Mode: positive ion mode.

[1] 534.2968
{"mz": [104.1072, 475.2229, 517.3361, 532.6254, 534.2963], "intensity": [35, 195, 7, 9, 999], "ann": ["C5H14NO+", "C21H41KO7P+ (loss of C3H9N)", "", "", "precursor"]}
Annotation?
Ion C24H50KNO7P+, likely [M+K]+ of C24H50NO7P; structure open. Likely class: Glycerophospholipids. tR 1.6 min.

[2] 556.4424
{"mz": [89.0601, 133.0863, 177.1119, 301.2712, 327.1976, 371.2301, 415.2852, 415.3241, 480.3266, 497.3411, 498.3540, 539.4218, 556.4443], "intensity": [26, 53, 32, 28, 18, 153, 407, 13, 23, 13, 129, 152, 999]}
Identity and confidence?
The ion is C28H62NO9+. A better scan would help confirm this. tR 1.6 min.

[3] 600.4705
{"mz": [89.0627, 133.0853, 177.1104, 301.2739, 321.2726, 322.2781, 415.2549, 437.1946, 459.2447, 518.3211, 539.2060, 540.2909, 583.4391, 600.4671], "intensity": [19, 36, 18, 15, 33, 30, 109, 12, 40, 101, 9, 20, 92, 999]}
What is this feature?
The ion is C30H66NO10+. A better scan would help confirm this. tR 1.6 min.

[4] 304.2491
{"mz": [69.0715, 111.1170, 199.1682, 255.1971, 287.2209, 304.2501], "intensity": [253, 738, 999, 53, 542, 445], "ann": ["", "C8H15+", "C12H23O2+", "", "C16H31O4+ (loss of NH3)", "precursor"]}
Best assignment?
Ion formula probably C16H34NO4+. This ion alone may not settle the call. tR 1.6 min.

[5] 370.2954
{"mz": [88.1139, 89.0604, 121.0660, 165.0895, 203.1357, 227.1270, 285.2406, 313.2707, 335.2950, 352.3179, 352.3598, 353.2667, 353.3267, 370.2930], "intensity": [52, 59, 145, 240, 52, 999, 65, 146, 225, 59, 64, 255, 123, 810], "ann": ["", "", "", "", "", "C12H19O4+", "C17H33O3+ (loss of C4H7NO)", "", "", "", "", "C21H37O4+ (loss of NH3)", "", "precursor"]}
What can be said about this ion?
Ion C21H40NO4+, likely [M+NH4]+ of C21H36O4; structure open. A better scan would help confirm this. tR 1.6 min.
Possible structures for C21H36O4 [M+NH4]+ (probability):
31% CCCCCCC(C)(C)c1ccc(OCCOCCOCCO)cc1
69% not listed

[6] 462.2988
{"mz": [155.0089, 165.1600, 247.2439, 290.2851, 308.2960, 308.3262, 341.0227, 388.2603, 427.3083, 429.0855, 444.2882, 445.1255, 445.2096, 462.2992], "intensity": [5, 6, 8, 99, 116, 6, 13, 23, 23, 8, 100, 6, 7, 999], "ann": ["", "", "", "C20H36N+", "C20H38NO+", "", "", "C20H39NO4P+ (loss of C3H6O2)", "", "", "C23H43NO5P+ (loss of H2O)", "", "", "precursor"]}
Annotation?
Tentatively the lipid LPE O-18:3 (C23H44NO6P, [M+H]+). This ion alone may not settle the call. tR 1.6 min.

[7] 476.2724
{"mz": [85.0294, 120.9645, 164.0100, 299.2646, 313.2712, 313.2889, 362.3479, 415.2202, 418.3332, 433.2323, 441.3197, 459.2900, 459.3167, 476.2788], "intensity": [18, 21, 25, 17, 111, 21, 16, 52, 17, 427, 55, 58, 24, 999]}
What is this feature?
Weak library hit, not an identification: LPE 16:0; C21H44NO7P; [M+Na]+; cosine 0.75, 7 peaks. tR 1.6 min.

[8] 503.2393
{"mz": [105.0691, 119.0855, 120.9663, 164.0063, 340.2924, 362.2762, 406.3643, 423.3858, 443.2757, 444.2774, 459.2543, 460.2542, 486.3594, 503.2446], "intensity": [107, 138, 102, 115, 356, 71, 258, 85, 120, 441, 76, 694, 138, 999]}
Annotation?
The ion is C22H41NaO9P+. This ion alone may not settle the call. tR 1.7 min.

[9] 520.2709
{"mz": [105.0689, 119.0850, 133.0650, 242.2443, 249.1089, 293.0968, 383.1868, 397.1615, 460.2586, 461.2490, 461.2684, 477.2304, 503.2426, 520.2741], "intensity": [69, 117, 43, 83, 93, 58, 99, 67, 73, 106, 53, 59, 999, 263], "ann": ["C8H9+", "C9H11+", "C9H9O+", "", "", "", "C23H27O5+", "C23H25O6+", "", "", "C30H37O4+ (loss of CHNO2)", "", "C31H35O6+ (loss of NH3)", "precursor"]}
What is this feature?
Ion formula probably C31H38NO6+. tR 1.7 min.

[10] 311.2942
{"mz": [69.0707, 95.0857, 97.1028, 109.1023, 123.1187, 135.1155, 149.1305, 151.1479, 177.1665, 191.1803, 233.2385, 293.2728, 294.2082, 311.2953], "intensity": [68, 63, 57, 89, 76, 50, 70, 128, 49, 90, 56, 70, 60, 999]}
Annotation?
The ion is C20H39O2+. tR 1.8 min.

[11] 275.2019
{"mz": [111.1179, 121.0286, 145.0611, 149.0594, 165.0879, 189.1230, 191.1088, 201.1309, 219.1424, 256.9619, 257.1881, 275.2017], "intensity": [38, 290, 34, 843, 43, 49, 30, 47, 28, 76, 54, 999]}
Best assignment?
Candidate ion formulas, none certain: C18H27O2+ (43% of fragment height). Assuming C18H27O2+: peaks explained: 257.1881 C18H25O+, 149.0594 C9H9O2+, 121.0286 C7H5O2+. tR 1.8 min.

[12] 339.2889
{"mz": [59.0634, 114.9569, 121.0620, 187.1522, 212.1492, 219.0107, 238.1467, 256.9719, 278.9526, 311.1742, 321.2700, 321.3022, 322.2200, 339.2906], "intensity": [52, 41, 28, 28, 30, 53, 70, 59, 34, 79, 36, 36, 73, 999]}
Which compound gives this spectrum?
Ion formula probably C21H39O3+. A better scan would help confirm this. tR 1.8 min.

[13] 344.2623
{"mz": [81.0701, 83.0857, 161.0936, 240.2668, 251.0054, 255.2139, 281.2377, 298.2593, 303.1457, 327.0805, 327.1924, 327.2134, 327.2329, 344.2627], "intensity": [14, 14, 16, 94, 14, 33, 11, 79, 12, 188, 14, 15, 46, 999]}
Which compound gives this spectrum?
Ion C19H38NO2S+, likely [M+H]+ of C19H37NO2S; structure open. tR 1.8 min.

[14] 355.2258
{"mz": [107.0487, 135.0801, 149.0226, 149.0579, 163.0665, 163.1036, 175.1066, 177.1261, 191.0997, 205.1213, 233.1536, 297.1628, 310.2679, 355.2291], "intensity": [139, 338, 70, 151, 62, 47, 59, 195, 56, 88, 390, 56, 57, 999], "ann": ["C7H7O+", "C9H11O+", "C8H5O3+", "", "", "", "", "C12H17O+", "", "C13H17O2+", "C15H21O2+", "", "", "precursor"]}
Annotation?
The ion is C23H31O3+. A better scan would help confirm this. tR 1.9 min.
Possible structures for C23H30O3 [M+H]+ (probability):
24% Melengestrol, C=C1CC2C3C=C(C)C4=CC(=O)CCC4(C)C3CCC2(C)C1(O)C(C)=O
3% 1,7-bis(4-methoxy-3-methylphenyl)heptan-4-one, COc1ccc(CCCC(=O)CCCc2ccc(OC)c(C)c2)cc1C
3% Cc1cc(C2(c3ccc(O)c(O)c3)CCC(C(C)C)CC2)cc(C)c1O
70% not listed

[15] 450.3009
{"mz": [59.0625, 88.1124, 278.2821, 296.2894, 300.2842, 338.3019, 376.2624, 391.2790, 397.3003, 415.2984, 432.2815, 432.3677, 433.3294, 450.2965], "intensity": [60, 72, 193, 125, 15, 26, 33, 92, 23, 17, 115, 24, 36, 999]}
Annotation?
Ion formula probably C22H45NO6P+. A better scan would help confirm this. tR 1.9 min.

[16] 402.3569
{"mz": [283.2642, 320.2039, 321.2424, 343.1969, 385.2505, 402.3588], "intensity": [660, 20, 42, 131, 26, 999], "ann": ["C18H35O2+", "", "", "", "", "precursor"]}
Identity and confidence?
Ion formula probably C23H48NO4+. A better scan would help confirm this. tR 1.9 min.

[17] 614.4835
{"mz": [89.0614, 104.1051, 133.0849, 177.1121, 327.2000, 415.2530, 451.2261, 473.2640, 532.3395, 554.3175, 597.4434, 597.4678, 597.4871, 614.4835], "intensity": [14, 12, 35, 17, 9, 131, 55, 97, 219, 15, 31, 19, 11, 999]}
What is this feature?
Ion C31H68NO10+, likely [M+NH4]+ of C31H64O10; structure open. tR 1.9 min.

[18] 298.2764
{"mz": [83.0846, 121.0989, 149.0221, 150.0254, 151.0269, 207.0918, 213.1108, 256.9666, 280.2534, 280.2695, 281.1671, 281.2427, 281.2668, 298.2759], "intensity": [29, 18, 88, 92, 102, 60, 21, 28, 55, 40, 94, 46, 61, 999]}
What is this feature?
The ion is C18H36NO2+. A better scan would help confirm this. tR 1.9 min.

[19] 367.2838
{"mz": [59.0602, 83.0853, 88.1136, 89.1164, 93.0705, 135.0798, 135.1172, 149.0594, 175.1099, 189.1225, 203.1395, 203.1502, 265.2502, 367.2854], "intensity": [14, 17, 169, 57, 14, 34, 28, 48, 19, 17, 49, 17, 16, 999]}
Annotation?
Small ions: 135.1172 C10H15+, 93.0705 C7H9+, 83.0853 C6H11+, 59.0602 C2H7N2+. tR 1.9 min.

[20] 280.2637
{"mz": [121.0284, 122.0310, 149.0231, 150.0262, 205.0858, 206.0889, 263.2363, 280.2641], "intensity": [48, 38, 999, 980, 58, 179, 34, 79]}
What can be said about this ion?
Ion formula probably C18H34NO+. This ion alone may not settle the call. Some main peaks are unassigned, so the spectrum may be mixed. tR 2.1 min.

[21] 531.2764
{"mz": [119.0850, 133.0643, 235.1500, 237.1651, 263.1326, 307.1146, 397.1997, 411.1864, 427.2426, 471.2870, 472.3046, 529.5700, 531.2761], "intensity": [286, 49, 20, 12, 31, 31, 67, 53, 14, 11, 18, 11, 999], "ann": ["C9H11+", "C9H9O+", "", "C18H21+", "", "", "C24H29O5+", "", "", "", "", "", "precursor"]}
Annotation?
Ion formula probably C33H39O6+. This ion alone may not settle the call. tR 2.2 min.

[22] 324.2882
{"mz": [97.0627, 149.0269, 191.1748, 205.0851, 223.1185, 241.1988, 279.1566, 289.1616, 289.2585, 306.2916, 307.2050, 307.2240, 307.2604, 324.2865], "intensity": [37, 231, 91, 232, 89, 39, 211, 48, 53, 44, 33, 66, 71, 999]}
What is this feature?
Losses from the precursor: NH3 to 307.2604. tR 2.2 min.

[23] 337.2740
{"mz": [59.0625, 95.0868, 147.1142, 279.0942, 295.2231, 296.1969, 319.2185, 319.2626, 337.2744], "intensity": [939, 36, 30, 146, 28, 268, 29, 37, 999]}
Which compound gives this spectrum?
Ion formula probably C21H37O3+. tR 2.2 min.

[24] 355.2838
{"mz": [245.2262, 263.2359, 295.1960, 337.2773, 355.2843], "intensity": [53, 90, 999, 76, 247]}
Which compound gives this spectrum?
Ion formula probably C21H39O4+. A better scan would help confirm this. Some main peaks are unassigned, so the spectrum may be mixed. tR 2.2 min.

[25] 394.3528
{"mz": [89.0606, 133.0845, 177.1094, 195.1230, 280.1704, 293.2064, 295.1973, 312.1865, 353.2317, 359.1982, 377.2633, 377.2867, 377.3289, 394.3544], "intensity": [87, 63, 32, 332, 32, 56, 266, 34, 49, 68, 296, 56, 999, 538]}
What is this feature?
The ion is C21H48NO5+. A better scan would help confirm this. tR 2.2 min.

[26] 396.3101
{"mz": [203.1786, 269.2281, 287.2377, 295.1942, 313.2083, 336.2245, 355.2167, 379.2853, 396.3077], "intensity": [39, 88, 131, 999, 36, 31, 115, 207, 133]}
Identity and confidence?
The ion is C23H42NO4+. Some main peaks are unassigned, so the spectrum may be mixed. tR 2.2 min.

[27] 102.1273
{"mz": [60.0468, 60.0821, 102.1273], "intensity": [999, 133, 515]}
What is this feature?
Ion formula probably C6H16N+. tR 2.3 min.

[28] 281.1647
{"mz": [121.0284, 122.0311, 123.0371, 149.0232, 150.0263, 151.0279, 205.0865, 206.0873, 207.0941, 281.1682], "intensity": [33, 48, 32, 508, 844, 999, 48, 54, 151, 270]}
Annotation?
Ion formula probably C16H23O4+. What was isolated is the M+2 isotope of that ion. tR 2.3 min.

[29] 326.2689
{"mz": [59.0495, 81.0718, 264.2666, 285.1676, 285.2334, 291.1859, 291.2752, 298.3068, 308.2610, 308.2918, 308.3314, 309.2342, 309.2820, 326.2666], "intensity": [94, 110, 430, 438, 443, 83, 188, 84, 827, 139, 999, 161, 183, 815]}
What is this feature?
Ion formula probably C19H36NO3+. A better scan would help confirm this. tR 2.3 min.

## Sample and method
Source: Mus musculus
Run details: material: dorsal root ganglia; treatment: high-fat diet plus streptozotocin; time: 24 weeks of age; strain: C57BL/6
Data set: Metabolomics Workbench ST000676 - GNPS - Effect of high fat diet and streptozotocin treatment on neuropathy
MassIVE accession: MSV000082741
